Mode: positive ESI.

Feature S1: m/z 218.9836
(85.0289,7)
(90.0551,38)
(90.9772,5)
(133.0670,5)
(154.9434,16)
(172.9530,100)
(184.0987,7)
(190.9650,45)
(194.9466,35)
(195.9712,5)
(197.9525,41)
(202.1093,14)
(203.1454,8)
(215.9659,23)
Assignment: No annotation. Retention 1.0 min.

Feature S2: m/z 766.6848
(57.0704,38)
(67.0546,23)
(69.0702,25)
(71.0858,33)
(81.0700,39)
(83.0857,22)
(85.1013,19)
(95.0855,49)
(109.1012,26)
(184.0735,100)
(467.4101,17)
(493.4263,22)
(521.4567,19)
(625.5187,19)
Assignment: Small ions: 109.1012 C8H13+, 95.0855 C7H11+, 85.1013 C6H13+, 83.0857 C6H11+, 81.0700 C6H9+, 71.0858 C5H11+, 69.0702 C5H9+, 67.0546 C5H7+, 57.0704 C4H9+. Retention 5.9 min.

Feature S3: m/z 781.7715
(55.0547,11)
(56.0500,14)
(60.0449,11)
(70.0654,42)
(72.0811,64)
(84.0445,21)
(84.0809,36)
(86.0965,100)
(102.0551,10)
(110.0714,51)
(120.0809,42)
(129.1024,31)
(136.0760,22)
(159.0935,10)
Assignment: Small ions: 120.0809 C8H10N+, 102.0551 C4H8NO2+, 86.0965 C5H12N+, 84.0809 C5H10N+, 84.0445 C4H6NO+, 72.0811 C4H10N+, 70.0654 C4H8N+, 60.0449 C2H6NO+, 56.0500 C3H6N+, 55.0547 C4H7+. Possible markers: 120.0809 (phenylalanine immonium), 86.0965 (leucine or isoleucine immonium), 84.0809 (lysine or pipecolate immonium). Retention 4.0 min.

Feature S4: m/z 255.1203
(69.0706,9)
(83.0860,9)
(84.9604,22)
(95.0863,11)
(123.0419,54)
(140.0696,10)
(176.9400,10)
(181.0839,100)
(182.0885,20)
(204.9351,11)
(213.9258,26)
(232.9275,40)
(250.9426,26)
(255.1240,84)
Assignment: Small ions: 95.0863 C7H11+, 83.0860 C6H11+, 69.0706 C5H9+. Retention 2.1 min.

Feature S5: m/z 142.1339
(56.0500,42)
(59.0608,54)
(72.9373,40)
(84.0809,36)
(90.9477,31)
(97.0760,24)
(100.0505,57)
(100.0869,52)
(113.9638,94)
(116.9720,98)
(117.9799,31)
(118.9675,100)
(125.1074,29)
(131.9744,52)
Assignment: Likely formula C7H15N3 ([M+H]+, ion C7H16N3+). Much of the strong signal is not assigned to this ion. Retention 6.0 min.

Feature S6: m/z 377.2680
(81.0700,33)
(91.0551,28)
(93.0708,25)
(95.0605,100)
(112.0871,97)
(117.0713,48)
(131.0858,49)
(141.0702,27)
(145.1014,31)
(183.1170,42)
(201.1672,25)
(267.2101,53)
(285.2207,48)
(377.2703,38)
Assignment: Best ion formula, uncertain: C23H37O4+. This scan alone may not settle the call. Retention 5.1 min.

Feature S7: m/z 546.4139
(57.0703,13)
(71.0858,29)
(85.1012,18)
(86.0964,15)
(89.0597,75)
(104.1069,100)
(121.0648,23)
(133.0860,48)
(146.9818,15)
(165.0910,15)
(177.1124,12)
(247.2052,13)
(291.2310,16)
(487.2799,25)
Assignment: Small ions: 104.1069 C5H14NO+, 89.0597 C4H9O2+, 86.0964 C5H12N+, 85.1012 C6H13+, 71.0858 C5H11+, 57.0703 C4H9+. Possible markers: 104.1069 (choline), 89.0597 (polyethylene glycol unit). Retention 5.4 min.

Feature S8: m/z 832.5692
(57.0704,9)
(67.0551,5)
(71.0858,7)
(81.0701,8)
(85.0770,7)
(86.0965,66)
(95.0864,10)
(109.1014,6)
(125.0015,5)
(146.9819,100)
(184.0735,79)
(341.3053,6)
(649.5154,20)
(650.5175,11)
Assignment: Small ions: 109.1014 C8H13+, 95.0864 C7H11+, 86.0965 C5H12N+, 85.0770 C4H9N2+, 81.0701 C6H9+, 71.0858 C5H11+, 57.0704 C4H9+. Retention 6.0 min.

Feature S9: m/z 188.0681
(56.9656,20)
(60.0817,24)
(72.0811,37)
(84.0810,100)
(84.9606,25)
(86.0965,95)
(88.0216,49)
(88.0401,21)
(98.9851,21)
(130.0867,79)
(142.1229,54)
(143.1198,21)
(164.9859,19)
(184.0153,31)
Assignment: Small ions: 88.0401 C3H6NO2+, 84.0810 C5H10N+, 60.0817 C3H10N+. Possible markers: 84.0810 (lysine or pipecolate immonium). Retention 0.6 min.

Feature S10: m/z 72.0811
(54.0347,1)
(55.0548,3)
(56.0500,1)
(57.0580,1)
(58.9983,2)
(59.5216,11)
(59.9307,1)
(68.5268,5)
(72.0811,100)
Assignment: Likely formula C4H9N ([M+H]+, ion C4H10N+). Retention 7.8 min.

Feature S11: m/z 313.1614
(97.0657,10) (C6H9O+)
(101.0605,8) (C5H9O2+)
(123.0430,27) (C7H7O2+)
(123.0814,11) (C8H11O+)
(137.0584,9) (C6H10NaO2+)
(141.0928,8)
(177.0907,8) (C11H13O2+)
(179.1104,6)
(181.0837,72) (C8H14NaO3+)
(183.0646,7)
(195.1012,20) (C11H15O3+)
(221.1159,6)
(239.1255,45) (C11H20NaO4+ (C3H6O2 lost))
(313.1622,100) (C14H26NaO6+ (precursor))
Assignment: Likely formula C14H26O6 ([M+Na]+, ion C14H26NaO6+). This scan alone may not settle the call. Estimated probability 0.78. Retention 2.6 min.

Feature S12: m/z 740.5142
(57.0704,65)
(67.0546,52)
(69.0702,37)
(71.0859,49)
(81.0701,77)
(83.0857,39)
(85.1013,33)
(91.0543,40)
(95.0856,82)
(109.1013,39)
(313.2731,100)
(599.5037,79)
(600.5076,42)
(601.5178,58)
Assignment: Small ions: 109.1013 C8H13+, 95.0856 C7H11+, 91.0543 C7H7+, 85.1013 C6H13+, 83.0857 C6H11+, 81.0701 C6H9+, 71.0859 C5H11+, 69.0702 C5H9+, 67.0546 C5H7+, 57.0704 C4H9+. Possible markers: 91.0543 (benzyl or tropylium). Retention 7.7 min.

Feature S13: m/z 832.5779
(57.0704,4)
(67.0546,3)
(71.0859,4)
(81.0701,4)
(86.0965,41) (C5H12N+)
(95.0856,4) (C7H11+)
(125.0001,4)
(146.9819,62) (C2H5NaO4P+)
(184.0735,100)
(185.0764,4)
(341.3053,4)
(649.5164,12)
(650.5186,7)
(773.5100,3)
Assignment: Best ion formula, uncertain: C46H84NNaO8P+. Class: Glycerophospholipids. Estimated probability 0.81. Retention 5.8 min.

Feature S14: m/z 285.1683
(54.0262,3)
(55.9532,3)
(57.0704,39) (C4H9+)
(97.0660,3)
(97.1024,4)
(165.0926,12)
(175.0177,22)
(207.1386,25) (C13H19O2+ (C2H6O3 lost))
(224.1280,4)
(249.1485,100) (C15H21O3+ (2 H2O lost))
(250.1545,7)
(260.0691,4)
(267.1591,33) (C15H23O4+ (H2O lost))
(268.1644,5)
Assignment: Likely formula C15H24O5 ([M+H]+, ion C15H25O5+). Estimated probability 0.89. Retention 4.1 min.
Structure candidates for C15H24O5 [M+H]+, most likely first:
- 0.14 Dihydroartemisinin, CC1CCC2C(C)C(O)OC3OC4(C)CCC1C32OO4
- 0.03 CC(C)(C)C1(O)CC2OCCC23COC2OCC(O)C231
- 0.83 none of these

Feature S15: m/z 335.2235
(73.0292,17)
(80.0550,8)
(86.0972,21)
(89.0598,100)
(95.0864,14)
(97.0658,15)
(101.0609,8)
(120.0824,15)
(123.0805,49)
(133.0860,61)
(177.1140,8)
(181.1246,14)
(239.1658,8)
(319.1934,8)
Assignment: Small ions: 101.0609 C5H9O2+, 97.0658 C6H9O+, 95.0864 C7H11+, 89.0598 C4H9O2+, 86.0972 C5H12N+, 73.0292 C3H5O2+. Possible markers: 89.0598 (polyethylene glycol unit), 86.0972 (leucine or isoleucine immonium). Retention 2.6 min.

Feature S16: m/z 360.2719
(60.0813,13) (C3H10N+)
(85.0286,100) (C4H5O2+)
(86.0325,3)
(103.0399,3)
(144.1037,3)
(145.0515,7)
(163.1496,2)
(181.1610,2)
(360.2747,55) (C19H38NO5+ (precursor))
Assignment: Tentatively the lipid CAR 12:0;O (C19H37NO5, [M+H]+). Estimated probability 0.60. Retention 4.1 min.

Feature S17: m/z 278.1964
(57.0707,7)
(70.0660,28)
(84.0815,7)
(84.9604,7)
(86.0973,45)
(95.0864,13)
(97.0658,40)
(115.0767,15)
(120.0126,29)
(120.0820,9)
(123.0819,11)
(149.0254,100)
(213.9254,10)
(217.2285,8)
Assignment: Small ions: 120.0820 C8H10N+, 95.0864 C7H11+, 86.0973 C5H12N+, 84.0815 C5H10N+, 70.0660 C4H8N+, 57.0707 C4H9+. Possible markers: 86.0973 (leucine or isoleucine immonium), 70.0660 (proline immonium). Retention 2.0 min.

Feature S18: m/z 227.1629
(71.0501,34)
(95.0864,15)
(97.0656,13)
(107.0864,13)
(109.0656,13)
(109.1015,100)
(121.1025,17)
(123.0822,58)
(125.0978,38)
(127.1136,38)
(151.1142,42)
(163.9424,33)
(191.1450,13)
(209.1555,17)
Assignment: Composition C13H23O3+; not identified further. This scan alone may not settle the call. Retention 2.6 min.

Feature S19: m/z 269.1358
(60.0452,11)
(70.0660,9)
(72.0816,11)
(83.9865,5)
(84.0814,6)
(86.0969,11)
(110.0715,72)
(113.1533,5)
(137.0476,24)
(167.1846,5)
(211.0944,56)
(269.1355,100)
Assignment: Small ions: 86.0969 C5H12N+, 72.0816 C4H10N+, 70.0660 C4H8N+, 60.0452 C2H6NO+. Possible markers: 86.0969 (leucine or isoleucine immonium). Retention 1.5 min.

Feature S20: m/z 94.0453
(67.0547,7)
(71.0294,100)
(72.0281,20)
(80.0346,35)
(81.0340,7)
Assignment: Unknown. Retention 4.0 min.

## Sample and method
Sample origin: Mus musculus
Mass spectrometer: Q-Exactive
Preparation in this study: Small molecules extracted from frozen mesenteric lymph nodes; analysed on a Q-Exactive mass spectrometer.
Genotype: LDLR knockout
Material: mesenteric lymph node
Treatment: room air control
Medium: high-fat diet
Latitude and longitude as deposited: 32.84 N, 117.26 W
Time: 4 weeks
Study: Mouse Mesenteric Lymph Node Metabolites
